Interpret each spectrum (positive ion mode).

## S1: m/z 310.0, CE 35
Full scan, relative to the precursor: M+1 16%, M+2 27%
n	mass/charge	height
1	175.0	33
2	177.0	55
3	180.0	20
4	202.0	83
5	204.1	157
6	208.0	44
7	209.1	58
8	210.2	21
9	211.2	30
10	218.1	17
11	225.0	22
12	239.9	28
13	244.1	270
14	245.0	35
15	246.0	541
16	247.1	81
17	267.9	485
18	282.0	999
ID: Reads as inorganic or metal-containing ion. This scan alone may not settle the call. (p = 0.78). RT 55.1 min.

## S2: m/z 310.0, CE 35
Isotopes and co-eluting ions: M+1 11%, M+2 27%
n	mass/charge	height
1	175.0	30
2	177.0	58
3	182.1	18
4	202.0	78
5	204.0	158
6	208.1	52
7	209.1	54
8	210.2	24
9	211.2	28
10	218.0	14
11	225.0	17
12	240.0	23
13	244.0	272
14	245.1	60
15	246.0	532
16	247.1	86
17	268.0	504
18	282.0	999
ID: Reads as inorganic or metal-containing ion. This scan alone may not settle the call. (p = 0.78). RT 55.1 min.

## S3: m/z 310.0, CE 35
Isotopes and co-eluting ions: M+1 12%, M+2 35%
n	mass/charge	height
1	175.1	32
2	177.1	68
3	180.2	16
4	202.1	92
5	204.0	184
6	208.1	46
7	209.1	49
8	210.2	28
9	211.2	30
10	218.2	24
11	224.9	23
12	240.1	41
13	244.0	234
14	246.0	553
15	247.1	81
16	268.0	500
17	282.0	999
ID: Reads as inorganic or metal-containing ion. This scan alone may not settle the call. (p = 0.78). RT 55.1 min.

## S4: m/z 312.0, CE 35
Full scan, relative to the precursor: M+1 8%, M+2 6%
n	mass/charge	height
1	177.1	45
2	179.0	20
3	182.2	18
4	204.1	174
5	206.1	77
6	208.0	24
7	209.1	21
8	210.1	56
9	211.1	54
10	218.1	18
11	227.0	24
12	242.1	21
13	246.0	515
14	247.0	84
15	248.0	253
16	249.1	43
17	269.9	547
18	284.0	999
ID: Reads as inorganic or metal-containing ion. This scan alone may not settle the call. (p = 0.78). RT 55.1 min.

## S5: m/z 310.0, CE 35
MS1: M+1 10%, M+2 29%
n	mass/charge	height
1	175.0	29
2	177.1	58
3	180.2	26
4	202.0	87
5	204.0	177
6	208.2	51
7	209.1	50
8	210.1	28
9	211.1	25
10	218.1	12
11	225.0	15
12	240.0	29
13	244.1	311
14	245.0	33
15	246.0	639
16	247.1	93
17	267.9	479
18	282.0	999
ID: Reads as inorganic or metal-containing ion. This scan alone may not settle the call. (p = 0.78). RT 55.1 min.

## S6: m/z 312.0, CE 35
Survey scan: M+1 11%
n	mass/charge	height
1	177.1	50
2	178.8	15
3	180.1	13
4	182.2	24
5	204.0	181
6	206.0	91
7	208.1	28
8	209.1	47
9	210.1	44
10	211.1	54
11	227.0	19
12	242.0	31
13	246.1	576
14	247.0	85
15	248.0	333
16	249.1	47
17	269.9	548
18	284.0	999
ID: Reads as inorganic or metal-containing ion. (p = 0.80). RT 55.2 min.

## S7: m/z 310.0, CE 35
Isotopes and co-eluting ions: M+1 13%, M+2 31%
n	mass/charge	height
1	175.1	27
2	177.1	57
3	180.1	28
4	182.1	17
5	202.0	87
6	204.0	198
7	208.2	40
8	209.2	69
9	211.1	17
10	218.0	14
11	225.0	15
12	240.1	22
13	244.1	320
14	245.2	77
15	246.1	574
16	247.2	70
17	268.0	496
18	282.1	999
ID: Reads as inorganic or metal-containing ion. This scan alone may not settle the call. (p = 0.78). RT 55.2 min.

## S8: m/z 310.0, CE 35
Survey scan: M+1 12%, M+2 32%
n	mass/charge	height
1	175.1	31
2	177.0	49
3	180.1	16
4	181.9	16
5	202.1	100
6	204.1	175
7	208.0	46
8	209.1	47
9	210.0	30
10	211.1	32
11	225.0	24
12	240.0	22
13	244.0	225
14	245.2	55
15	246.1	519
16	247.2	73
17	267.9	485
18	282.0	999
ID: Reads as inorganic or metal-containing ion. This scan alone may not settle the call. (p = 0.78). RT 55.2 min.

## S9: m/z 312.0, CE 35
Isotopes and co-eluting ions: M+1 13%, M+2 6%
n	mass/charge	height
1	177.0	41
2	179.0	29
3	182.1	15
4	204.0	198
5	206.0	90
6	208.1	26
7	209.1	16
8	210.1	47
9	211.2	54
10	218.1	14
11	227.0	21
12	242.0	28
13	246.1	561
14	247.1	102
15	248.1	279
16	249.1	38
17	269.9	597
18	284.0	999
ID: Reads as inorganic or metal-containing ion. This scan alone may not settle the call. (p = 0.78). RT 55.2 min.

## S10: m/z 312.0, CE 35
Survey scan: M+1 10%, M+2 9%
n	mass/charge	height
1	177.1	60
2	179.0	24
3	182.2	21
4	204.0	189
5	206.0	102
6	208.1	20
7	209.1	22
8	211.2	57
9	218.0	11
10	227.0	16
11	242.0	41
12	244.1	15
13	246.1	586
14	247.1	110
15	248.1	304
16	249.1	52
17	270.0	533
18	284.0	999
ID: Reads as inorganic or metal-containing ion. This scan alone may not settle the call. (p = 0.78). RT 55.2 min.

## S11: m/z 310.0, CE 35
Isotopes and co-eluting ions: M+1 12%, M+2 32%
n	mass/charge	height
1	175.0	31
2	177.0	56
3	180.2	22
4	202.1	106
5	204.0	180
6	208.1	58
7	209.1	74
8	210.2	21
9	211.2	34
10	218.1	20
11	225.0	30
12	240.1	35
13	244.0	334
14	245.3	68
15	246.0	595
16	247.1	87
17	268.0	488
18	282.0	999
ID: Reads as inorganic or metal-containing ion. This scan alone may not settle the call. (p = 0.78). RT 55.2 min.

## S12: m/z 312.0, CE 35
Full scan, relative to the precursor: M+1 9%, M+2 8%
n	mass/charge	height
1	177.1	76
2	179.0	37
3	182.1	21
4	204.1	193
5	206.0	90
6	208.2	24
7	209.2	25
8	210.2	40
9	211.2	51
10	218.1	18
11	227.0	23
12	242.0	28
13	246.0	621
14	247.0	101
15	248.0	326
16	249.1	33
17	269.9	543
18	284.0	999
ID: Reads as inorganic or metal-containing ion. This scan alone may not settle the call. (p = 0.78). RT 55.3 min.

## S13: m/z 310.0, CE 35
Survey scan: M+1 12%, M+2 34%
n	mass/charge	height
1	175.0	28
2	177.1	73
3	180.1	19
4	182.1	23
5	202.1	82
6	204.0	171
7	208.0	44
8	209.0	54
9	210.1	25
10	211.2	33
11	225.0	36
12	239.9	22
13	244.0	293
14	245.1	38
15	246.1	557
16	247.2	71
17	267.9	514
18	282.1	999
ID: Reads as inorganic or metal-containing ion. This scan alone may not settle the call. (p = 0.78). RT 55.3 min.

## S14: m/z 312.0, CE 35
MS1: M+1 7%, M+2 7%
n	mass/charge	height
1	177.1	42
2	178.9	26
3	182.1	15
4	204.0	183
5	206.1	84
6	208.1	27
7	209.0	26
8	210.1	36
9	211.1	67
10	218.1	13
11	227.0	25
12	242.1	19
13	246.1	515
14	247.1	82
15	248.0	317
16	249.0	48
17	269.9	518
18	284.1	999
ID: Reads as inorganic or metal-containing ion. This scan alone may not settle the call. (p = 0.78). RT 55.3 min.

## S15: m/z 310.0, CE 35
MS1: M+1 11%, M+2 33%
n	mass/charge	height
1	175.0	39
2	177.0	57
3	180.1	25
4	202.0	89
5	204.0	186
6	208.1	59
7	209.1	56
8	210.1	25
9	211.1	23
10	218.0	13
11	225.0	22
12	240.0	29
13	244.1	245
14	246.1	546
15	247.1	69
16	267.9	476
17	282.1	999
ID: Reads as inorganic or metal-containing ion. This scan alone may not settle the call. (p = 0.78). RT 55.3 min.

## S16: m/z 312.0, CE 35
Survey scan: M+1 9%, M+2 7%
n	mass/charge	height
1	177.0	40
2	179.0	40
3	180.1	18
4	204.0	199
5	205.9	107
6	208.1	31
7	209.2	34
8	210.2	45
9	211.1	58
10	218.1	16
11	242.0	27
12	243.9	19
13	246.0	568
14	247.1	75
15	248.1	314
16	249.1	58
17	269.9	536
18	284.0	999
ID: Reads as inorganic or metal-containing ion. This scan alone may not settle the call. (p = 0.78). RT 55.3 min.

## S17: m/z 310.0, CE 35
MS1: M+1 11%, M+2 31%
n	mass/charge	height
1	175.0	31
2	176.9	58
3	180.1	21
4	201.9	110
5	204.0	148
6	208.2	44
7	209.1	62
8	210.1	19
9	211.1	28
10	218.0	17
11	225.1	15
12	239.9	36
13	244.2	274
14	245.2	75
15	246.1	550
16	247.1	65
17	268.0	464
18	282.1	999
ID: Reads as inorganic or metal-containing ion. This scan alone may not settle the call. (p = 0.78). RT 55.3 min.

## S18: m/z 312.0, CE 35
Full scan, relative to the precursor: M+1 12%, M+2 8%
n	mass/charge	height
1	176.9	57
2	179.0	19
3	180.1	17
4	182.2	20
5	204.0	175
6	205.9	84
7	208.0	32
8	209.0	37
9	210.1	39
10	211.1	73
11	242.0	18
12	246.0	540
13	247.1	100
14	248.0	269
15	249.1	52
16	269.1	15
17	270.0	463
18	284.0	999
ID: Reads as inorganic or metal-containing ion. This scan alone may not settle the call. (p = 0.78). RT 55.3 min.

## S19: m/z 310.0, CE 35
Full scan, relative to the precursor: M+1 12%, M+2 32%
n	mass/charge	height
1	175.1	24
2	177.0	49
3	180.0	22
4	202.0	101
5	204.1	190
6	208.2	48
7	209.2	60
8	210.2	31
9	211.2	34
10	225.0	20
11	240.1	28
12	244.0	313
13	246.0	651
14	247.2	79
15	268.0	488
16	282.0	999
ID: Reads as inorganic or metal-containing ion. This scan alone may not settle the call. (p = 0.78). RT 55.3 min.

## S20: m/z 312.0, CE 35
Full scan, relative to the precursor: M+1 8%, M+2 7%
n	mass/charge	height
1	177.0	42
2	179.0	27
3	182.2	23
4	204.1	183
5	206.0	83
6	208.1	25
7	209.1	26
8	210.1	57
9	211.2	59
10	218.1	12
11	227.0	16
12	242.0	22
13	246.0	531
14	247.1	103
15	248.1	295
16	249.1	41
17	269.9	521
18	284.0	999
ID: Reads as inorganic or metal-containing ion. This scan alone may not settle the call. (p = 0.78). RT 55.4 min.

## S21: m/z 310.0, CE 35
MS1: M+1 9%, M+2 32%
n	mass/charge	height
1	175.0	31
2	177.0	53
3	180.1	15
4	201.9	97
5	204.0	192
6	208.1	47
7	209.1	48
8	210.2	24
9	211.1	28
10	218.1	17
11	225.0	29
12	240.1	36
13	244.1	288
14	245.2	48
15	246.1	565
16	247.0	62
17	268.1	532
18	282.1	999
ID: Reads as inorganic or metal-containing ion. This scan alone may not settle the call. (p = 0.78). RT 55.4 min.

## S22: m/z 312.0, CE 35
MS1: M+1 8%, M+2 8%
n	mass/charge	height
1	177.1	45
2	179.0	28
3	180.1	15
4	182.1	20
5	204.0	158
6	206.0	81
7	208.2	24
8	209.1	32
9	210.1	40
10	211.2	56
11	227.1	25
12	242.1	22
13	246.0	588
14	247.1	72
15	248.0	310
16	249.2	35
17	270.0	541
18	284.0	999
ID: Reads as inorganic or metal-containing ion. This scan alone may not settle the call. (p = 0.78). RT 55.4 min.

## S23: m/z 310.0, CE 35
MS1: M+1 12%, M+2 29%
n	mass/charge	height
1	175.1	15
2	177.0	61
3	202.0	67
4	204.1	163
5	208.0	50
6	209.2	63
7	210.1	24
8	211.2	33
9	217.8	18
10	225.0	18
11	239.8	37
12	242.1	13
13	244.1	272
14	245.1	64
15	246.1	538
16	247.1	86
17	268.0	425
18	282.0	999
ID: Reads as inorganic or metal-containing ion. This scan alone may not settle the call. (p = 0.78). RT 55.4 min.

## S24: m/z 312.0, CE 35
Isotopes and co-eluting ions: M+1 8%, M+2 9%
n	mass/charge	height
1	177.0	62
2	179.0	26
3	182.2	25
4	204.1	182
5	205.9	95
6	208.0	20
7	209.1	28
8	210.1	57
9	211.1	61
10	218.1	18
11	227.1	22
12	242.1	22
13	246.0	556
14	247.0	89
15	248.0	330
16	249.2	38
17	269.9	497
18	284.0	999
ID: Reads as inorganic or metal-containing ion. This scan alone may not settle the call. (p = 0.78). RT 55.4 min.

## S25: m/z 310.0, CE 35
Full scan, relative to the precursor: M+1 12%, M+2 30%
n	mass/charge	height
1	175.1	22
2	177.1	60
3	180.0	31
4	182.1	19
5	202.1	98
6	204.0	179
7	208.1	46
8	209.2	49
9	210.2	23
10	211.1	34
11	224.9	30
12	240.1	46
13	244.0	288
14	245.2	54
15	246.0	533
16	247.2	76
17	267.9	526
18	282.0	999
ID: Reads as inorganic or metal-containing ion. This scan alone may not settle the call. (p = 0.78). RT 55.4 min.

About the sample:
Listed for the study as a whole: Solanum lycopersicum, Solanum peruvianum, Solanum pennellii, Solanum galapagense
Instrument: LTQ-FT (Thermo Fisher Scientific)
Sample metadata: organism: Solanum pennellii; cultivar: LA0716; tissue: fruit
Study: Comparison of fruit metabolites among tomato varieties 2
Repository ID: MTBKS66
